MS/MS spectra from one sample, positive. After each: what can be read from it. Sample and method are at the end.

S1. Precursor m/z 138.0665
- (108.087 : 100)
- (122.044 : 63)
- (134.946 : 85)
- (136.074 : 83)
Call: Tentative composition C6H8N3O+. Some main peaks are unassigned, so the spectrum may be mixed. Retention 1.9 min.

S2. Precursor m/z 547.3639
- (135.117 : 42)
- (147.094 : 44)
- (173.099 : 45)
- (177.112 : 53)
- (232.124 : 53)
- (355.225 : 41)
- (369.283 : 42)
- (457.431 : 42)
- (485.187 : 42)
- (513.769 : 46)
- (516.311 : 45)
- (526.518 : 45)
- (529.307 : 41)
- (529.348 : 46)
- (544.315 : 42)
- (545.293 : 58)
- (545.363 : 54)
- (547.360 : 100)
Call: Tentative composition C32H51O7+. Some main peaks are unassigned, so the spectrum may be mixed. Retention 4.8 min.

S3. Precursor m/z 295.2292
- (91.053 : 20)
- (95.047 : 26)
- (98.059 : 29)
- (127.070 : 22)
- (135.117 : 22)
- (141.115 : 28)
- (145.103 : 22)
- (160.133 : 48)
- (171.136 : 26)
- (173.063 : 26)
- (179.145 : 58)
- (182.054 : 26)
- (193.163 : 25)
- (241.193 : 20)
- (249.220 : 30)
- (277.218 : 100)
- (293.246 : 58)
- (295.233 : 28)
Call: Tentative composition C18H31O3+. A better scan would help confirm this. Some main peaks are unassigned, so the spectrum may be mixed. Retention 6.2 min.

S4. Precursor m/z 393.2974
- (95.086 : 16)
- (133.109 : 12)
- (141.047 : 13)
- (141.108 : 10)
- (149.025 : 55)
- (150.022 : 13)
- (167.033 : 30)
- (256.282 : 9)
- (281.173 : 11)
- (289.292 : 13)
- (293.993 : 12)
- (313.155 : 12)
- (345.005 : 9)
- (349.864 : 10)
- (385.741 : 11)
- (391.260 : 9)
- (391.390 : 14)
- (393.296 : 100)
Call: Tentative composition C22H42NaO4+. The call may need more than this one scan. Retention 8.7 min.

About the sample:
Organism: Homo sapiens
Mass spectrometer: maXis
Extract: ethanol-water (1:1)
Method: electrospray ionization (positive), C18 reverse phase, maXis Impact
Clinical group: healthy
Material: skin swab
Dataset: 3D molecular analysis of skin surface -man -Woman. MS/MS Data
